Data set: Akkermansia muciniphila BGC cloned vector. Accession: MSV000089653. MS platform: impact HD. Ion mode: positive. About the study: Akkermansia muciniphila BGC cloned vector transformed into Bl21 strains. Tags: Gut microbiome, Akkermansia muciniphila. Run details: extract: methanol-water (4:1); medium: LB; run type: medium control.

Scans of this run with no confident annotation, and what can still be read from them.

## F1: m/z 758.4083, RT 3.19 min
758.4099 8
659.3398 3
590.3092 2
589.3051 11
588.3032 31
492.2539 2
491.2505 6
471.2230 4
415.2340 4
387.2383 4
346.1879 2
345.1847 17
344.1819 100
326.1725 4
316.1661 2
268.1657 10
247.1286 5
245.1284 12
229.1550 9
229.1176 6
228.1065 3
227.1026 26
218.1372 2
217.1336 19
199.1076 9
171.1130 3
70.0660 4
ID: Fragments: 588.3032 C29H42N5O8+, 344.1819 C15H26N3O6+, 227.1026 C10H15N2O4+. C37H56N7O10+; most likely C37H55N7O10 as [M+H]+. No structure assigned. Estimated probability 0.88.
Possible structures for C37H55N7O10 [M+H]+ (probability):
- 22% CC(NC(=O)C(N)C(C)C)C(=O)N1CCCC1C(=O)NC(Cc1ccccc1)C(=O)N1CCCC1C(=O)NC(CCC(=O)O)C(=O)NC(C(=O)O)C(C)C (in silico)
- 78% not listed

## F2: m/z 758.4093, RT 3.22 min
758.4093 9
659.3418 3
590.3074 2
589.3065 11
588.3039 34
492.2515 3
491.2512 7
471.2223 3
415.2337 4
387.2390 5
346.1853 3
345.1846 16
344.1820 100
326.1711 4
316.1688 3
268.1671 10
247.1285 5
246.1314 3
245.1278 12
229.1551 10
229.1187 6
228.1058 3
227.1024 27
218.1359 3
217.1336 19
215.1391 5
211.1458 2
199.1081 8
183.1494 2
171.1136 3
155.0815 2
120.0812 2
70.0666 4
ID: Peaks explained: 588.3039 C29H42N5O8+, 344.1820 C15H26N3O6+, 229.1551 C11H21N2O3+, 217.1336 C13H17N2O+. C37H56N7O10+; most likely C37H55N7O10 as [M+H]+. No structure assigned. Likely class: Carboxylic acids and derivatives. Estimated probability 0.87.
Possible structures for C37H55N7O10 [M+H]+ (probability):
- 22% CC(NC(=O)C(N)C(C)C)C(=O)N1CCCC1C(=O)NC(Cc1ccccc1)C(=O)N1CCCC1C(=O)NC(CCC(=O)O)C(=O)NC(C(=O)O)C(C)C (in silico)
- 78% not listed

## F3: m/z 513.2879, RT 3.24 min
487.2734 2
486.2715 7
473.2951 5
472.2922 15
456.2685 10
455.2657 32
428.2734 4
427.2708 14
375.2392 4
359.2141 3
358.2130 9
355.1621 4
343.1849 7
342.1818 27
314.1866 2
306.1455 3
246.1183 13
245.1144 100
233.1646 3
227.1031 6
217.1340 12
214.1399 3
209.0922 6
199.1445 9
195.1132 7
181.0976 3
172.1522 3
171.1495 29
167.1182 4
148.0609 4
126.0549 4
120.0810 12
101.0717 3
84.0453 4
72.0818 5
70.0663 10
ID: By mass alone: 171.1495 C9H19N2O+, 120.0810 C8H10N+.

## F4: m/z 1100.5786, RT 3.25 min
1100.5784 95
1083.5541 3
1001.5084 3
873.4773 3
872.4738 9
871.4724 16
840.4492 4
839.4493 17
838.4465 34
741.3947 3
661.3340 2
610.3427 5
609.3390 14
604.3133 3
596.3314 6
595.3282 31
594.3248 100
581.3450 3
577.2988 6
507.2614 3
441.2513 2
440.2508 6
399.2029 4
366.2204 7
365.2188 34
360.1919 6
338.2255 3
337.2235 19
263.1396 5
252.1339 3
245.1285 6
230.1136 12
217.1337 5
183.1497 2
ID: Fragments: 263.1396 C14H19N2O3+, 245.1285 C14H17N2O2+, 230.1136 C9H16N3O4+, 217.1337 C13H17N2O+. Composition C55H78N11O13+; not identified further. Estimated probability 0.98.

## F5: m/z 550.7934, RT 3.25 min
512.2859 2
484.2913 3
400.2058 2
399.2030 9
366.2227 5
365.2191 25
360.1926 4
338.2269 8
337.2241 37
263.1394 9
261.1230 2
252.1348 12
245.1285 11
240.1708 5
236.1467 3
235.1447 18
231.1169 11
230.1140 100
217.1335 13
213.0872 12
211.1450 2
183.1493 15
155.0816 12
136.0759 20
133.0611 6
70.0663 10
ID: By mass alone: 155.0816 C7H11N2O2+, 136.0759 C8H10NO+. Possible markers: 136.0759 (tyrosine immonium).

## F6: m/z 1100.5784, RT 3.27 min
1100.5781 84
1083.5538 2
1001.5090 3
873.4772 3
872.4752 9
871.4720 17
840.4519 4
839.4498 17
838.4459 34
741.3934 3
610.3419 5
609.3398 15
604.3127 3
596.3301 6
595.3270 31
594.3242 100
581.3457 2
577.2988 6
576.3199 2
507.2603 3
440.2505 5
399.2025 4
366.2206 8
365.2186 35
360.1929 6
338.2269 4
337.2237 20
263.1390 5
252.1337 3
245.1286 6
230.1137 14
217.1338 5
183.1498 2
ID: Fragments: 360.1929 C19H26N3O4+, 245.1286 C14H17N2O2+, 230.1137 C9H16N3O4+. Composition C55H78N11O13+; not identified further. Estimated probability 0.98.

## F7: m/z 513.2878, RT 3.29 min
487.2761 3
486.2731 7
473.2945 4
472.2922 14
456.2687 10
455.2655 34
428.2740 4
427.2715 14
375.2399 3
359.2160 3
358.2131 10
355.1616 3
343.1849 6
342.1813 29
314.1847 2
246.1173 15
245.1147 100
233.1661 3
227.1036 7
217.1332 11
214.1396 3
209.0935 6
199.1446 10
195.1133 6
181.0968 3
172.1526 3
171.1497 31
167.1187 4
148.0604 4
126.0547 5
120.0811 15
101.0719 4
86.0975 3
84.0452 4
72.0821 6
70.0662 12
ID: By mass alone: 171.1497 C9H19N2O+, 120.0811 C8H10N+.

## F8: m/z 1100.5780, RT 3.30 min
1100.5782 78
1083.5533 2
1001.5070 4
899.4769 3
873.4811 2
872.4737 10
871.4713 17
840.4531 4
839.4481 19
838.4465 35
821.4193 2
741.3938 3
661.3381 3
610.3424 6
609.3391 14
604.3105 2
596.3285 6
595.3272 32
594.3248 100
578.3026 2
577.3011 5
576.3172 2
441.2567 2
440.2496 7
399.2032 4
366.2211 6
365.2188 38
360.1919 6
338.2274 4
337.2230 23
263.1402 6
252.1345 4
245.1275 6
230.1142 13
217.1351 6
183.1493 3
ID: Main product ions: 440.2496 C19H38NO10+, 230.1142 C9H16N3O4+, 217.1351 C13H17N2O+. Composition C55H78N11O13+; not identified further. Estimated probability 0.98.

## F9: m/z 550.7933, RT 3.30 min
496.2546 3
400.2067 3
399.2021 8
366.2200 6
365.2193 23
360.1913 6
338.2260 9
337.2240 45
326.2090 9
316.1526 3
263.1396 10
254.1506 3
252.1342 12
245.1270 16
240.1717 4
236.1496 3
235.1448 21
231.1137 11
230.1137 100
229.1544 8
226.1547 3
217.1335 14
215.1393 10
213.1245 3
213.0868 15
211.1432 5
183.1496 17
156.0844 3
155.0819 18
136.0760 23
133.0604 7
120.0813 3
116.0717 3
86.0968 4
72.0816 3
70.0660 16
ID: By mass alone: 155.0819 C7H11N2O2+, 136.0760 C8H10NO+. Possible markers: 136.0760 (tyrosine immonium).

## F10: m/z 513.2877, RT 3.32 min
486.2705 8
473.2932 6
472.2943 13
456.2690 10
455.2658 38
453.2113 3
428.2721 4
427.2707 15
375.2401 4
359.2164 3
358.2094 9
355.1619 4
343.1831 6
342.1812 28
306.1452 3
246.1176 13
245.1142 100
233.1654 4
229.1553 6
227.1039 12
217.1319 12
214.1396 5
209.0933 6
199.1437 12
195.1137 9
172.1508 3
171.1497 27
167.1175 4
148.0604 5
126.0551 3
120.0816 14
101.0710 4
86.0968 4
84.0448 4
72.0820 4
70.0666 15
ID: By mass alone: 171.1497 C9H19N2O+, 120.0816 C8H10N+.

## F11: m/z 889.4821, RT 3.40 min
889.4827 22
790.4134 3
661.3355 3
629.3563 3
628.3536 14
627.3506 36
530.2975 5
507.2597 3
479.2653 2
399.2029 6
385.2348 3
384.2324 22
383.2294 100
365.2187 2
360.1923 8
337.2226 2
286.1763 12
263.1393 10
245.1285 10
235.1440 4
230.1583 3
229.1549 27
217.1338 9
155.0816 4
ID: Fragment formulas: 286.1763 C13H24N3O4+, 229.1549 C11H21N2O3+. Tentatively CCC(C)C(NC(=O)C1CCCN1C(=O)CNC(=O)C1CCCN1C(=O)C(Cc1ccccc1)NC(=O)C1CCCN1C(=O)C(Cc1ccc(O)cc1)NC(=O)C(N)C(C)C)C(=O)O or a related isomer (C46H64N8O10, [M+H]+). Estimated probability 0.51.
Possible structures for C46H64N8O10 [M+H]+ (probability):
- 38% CCC(C)C(NC(=O)C1CCCN1C(=O)CNC(=O)C1CCCN1C(=O)C(Cc1ccccc1)NC(=O)C1CCCN1C(=O)C(Cc1ccc(O)cc1)NC(=O)C(N)C(C)C)C(=O)O
- 62% not listed

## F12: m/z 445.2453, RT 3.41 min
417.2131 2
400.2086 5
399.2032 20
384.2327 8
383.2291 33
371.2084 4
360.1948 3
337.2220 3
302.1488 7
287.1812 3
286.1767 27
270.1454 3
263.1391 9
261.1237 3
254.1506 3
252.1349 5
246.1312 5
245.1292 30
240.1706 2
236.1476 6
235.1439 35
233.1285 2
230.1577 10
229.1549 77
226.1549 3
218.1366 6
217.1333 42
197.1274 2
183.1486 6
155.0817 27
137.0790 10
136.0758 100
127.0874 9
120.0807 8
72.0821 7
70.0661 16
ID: Neutral losses: C2H6O to 399.2032. By mass alone: 155.0817 C7H11N2O2+, 136.0758 C8H10NO+, 127.0874 C6H11N2O+. Possible markers: 136.0758 (tyrosine immonium).

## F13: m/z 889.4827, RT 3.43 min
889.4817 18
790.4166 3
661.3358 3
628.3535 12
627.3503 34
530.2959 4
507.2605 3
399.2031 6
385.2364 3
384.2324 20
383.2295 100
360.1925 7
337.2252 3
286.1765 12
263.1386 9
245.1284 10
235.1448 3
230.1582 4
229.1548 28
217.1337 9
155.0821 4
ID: Fragment formulas: 286.1765 C13H24N3O4+, 245.1284 C14H17N2O2+, 229.1548 C11H21N2O3+. Tentatively CCC(C)C(NC(=O)C1CCCN1C(=O)CNC(=O)C1CCCN1C(=O)C(Cc1ccccc1)NC(=O)C1CCCN1C(=O)C(Cc1ccc(O)cc1)NC(=O)C(N)C(C)C)C(=O)O or a related isomer (C46H64N8O10, [M+H]+). Likely class: Carboxylic acids and derivatives. Estimated probability 0.51.
Possible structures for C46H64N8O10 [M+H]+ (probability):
- 38% CCC(C)C(NC(=O)C1CCCN1C(=O)CNC(=O)C1CCCN1C(=O)C(Cc1ccccc1)NC(=O)C1CCCN1C(=O)C(Cc1ccc(O)cc1)NC(=O)C(N)C(C)C)C(=O)O
- 62% not listed

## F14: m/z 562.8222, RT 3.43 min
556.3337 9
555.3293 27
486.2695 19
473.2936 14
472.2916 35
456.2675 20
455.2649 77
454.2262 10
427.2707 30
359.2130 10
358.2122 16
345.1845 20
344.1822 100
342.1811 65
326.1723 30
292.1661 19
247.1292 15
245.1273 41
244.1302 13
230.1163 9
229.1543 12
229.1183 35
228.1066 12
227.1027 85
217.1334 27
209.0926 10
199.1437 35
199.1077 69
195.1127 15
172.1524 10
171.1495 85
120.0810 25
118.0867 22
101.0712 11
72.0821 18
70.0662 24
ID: By mass alone: 171.1495 C9H19N2O+, 120.0810 C8H10N+, 118.0867 C5H12NO2+. Possible markers: 120.0810 (phenylalanine immonium).

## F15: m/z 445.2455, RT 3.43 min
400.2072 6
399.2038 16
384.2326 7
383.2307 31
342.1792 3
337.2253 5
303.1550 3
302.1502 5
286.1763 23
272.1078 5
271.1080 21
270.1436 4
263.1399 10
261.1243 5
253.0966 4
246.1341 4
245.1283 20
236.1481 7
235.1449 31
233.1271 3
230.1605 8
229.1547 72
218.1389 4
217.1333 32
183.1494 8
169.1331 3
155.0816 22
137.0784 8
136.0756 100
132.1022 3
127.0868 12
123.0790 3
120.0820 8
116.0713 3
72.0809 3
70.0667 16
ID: Neutral losses: C2H6O to 399.2038. By mass alone: 155.0816 C7H11N2O2+, 127.0868 C6H11N2O+.

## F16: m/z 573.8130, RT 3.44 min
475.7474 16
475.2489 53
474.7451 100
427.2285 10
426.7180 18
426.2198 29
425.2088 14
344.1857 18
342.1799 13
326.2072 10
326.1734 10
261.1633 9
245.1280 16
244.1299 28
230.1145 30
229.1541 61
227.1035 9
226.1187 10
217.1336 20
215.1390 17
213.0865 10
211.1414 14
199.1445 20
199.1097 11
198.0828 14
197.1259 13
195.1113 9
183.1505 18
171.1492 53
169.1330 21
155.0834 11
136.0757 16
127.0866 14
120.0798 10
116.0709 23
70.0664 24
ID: By mass alone: 136.0757 C8H10NO+, 127.0866 C6H11N2O+, 116.0709 C5H10NO2+. Possible markers: 136.0757 (tyrosine immonium).
